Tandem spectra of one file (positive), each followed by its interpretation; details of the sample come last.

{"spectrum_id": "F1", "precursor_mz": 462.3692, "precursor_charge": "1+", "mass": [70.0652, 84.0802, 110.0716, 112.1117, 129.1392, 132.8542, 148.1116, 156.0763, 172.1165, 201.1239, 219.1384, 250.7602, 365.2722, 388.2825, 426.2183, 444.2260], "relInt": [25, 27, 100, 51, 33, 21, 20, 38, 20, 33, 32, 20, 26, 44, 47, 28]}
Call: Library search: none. No formula scored well. Low-mass fragments fit 129.1392 C7H17N2+, 112.1117 C7H14N+, 110.0716 C5H8N3+. It comes off at 452 s. Collision energy 32.

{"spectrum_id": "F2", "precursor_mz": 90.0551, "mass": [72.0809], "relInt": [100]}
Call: Ion formula probably C3H8NO2+. Much of the strong signal is not assigned to this ion. The spectrum may be mixed. It comes off at 453 s. Collision energy 32.

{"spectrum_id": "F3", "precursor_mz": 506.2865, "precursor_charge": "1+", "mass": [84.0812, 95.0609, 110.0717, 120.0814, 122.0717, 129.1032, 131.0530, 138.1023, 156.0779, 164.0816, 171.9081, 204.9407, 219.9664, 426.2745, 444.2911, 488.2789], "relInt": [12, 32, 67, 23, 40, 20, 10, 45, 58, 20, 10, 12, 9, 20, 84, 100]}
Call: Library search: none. No formula scored well. Low-mass fragments fit 138.1023 C7H12N3+, 122.0717 C6H8N3+, 110.0717 C5H8N3+. It comes off at 450 s. Collision energy 32.

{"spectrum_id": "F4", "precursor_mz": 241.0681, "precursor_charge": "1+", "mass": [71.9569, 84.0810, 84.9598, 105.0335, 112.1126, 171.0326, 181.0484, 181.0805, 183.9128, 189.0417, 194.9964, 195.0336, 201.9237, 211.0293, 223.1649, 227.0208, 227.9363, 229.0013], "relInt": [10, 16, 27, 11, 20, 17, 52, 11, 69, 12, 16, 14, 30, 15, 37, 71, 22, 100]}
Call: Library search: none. No formula scored well. It comes off at 455 s. Collision energy 32.

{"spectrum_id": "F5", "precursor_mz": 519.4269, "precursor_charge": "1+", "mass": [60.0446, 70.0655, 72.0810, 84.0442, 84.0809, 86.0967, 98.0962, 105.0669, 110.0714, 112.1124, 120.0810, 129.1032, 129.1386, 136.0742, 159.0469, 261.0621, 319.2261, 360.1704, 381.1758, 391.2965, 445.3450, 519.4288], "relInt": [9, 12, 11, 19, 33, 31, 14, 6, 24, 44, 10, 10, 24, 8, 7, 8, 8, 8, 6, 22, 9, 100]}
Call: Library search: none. Tentative formulas, best first: C30H55N4O3+ (78% of fragment height). Low-mass fragments fit 112.1124 C7H14N+, 86.0967 C5H12N+, 84.0809 C5H10N+. The spectrum may be mixed. It comes off at 452 s. Collision energy 32.

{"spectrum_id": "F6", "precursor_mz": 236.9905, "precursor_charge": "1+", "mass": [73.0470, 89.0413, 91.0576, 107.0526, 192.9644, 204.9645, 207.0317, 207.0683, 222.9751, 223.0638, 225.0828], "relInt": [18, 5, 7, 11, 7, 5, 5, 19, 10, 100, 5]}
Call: Likely siloxane background ion. Estimated probability 0.95. The spectrum may be mixed. It comes off at 453 s. Collision energy 32.

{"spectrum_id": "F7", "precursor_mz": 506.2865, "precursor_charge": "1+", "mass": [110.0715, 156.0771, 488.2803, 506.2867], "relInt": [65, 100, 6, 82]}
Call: Assigned ions: 156.0771 C6H10N3O2+, 110.0715 C5H8N3+. Ion C26H40N3O7+, likely [M+H]+ of C26H39N3O7; structure open. Estimated probability 0.83. It comes off at 455 s. Collision energy 32.

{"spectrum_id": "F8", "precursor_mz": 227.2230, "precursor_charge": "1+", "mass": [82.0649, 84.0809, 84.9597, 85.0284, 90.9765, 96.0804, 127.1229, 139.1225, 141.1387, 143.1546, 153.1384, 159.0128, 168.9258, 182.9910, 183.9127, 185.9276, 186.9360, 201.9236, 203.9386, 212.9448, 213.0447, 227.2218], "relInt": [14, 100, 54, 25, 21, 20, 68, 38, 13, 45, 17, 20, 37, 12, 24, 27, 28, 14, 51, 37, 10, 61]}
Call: Fragments: 143.1546 C8H19N2+, 127.1229 C7H15N2+, 84.0809 C5H10N+. Ion formula probably C12H27N4+. The spectrum may be mixed. It comes off at 459 s. Collision energy 32.

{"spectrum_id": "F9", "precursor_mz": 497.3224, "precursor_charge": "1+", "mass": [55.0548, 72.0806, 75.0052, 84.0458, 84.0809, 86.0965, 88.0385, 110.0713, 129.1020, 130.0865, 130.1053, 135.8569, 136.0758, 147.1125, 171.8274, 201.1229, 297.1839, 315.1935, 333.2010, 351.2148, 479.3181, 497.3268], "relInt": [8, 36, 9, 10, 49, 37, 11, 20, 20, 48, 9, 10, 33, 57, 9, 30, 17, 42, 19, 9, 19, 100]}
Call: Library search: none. No formula scored well. Low-mass fragments fit 147.1125 C6H15N2O2+, 130.0865 C6H12NO2+, 84.0809 C5H10N+. It comes off at 452 s. Collision energy 32.

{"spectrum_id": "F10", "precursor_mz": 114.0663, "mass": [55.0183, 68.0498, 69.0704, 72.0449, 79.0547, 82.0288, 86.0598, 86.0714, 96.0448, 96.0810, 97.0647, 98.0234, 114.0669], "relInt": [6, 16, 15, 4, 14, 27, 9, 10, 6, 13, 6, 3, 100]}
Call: Composition C4H8N3O+; not identified further. The spectrum may be mixed. It comes off at 456 s. Collision energy 32.

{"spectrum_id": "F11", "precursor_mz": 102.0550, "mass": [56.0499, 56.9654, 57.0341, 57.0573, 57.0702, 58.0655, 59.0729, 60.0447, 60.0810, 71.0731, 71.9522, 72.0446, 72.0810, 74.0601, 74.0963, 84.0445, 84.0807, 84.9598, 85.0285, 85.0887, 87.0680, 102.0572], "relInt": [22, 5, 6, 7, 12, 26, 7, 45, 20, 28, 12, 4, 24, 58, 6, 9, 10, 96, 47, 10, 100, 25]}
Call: Assigned ions: 85.0285 C4H5O2+, 74.0601 C3H8NO+, 60.0447 C2H6NO+, 58.0655 C3H8N+. Ion C4H8NO2+, likely [M+H]+ of C4H7NO2; structure open. The spectrum may be mixed. It comes off at 456 s. Collision energy 32.

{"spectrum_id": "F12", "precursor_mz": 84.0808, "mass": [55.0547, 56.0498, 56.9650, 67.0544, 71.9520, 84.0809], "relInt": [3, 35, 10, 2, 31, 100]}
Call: Composition C5H10N+; not identified further. A better scan would help confirm this. The spectrum may be mixed. It comes off at 452 s. Collision energy 32.

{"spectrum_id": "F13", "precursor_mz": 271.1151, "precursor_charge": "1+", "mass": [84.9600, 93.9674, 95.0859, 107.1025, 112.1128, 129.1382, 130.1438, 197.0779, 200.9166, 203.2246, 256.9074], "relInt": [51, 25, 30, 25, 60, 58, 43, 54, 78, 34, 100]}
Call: Ion formula probably C11H20NaO6+. This ion alone may not settle the call. Much of the strong signal is not assigned to this ion. It comes off at 455 s. Collision energy 32.

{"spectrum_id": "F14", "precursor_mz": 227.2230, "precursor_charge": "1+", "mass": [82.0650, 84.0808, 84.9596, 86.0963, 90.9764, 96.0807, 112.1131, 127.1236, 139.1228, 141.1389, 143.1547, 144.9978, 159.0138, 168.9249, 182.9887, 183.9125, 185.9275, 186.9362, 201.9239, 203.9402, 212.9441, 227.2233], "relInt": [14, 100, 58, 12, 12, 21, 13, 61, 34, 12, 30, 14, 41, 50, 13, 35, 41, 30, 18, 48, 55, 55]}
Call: Fragment formulas: 139.1228 C8H15N2+, 127.1236 C7H15N2+, 84.0808 C5H10N+. Ion formula probably C12H27N4+. The spectrum may be mixed. It comes off at 454 s. Collision energy 32.

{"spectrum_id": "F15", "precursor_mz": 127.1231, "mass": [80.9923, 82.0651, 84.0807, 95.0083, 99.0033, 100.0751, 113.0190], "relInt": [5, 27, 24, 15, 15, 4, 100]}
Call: Composition C7H15N2+; not identified further. May be an in-source fragment. Much of the strong signal is not assigned to this ion. The spectrum may be mixed. It comes off at 453 s. Collision energy 32.

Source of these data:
Organism or sample type: Homo sapiens
MS platform: Thermo Q Exactive HF-X Orbitrap
Study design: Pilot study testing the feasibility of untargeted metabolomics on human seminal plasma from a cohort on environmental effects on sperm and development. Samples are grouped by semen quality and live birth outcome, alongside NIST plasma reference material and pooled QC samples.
Clinical group: low semen quality
Birth outcome: Not-live birth
Material: seminal plasma
This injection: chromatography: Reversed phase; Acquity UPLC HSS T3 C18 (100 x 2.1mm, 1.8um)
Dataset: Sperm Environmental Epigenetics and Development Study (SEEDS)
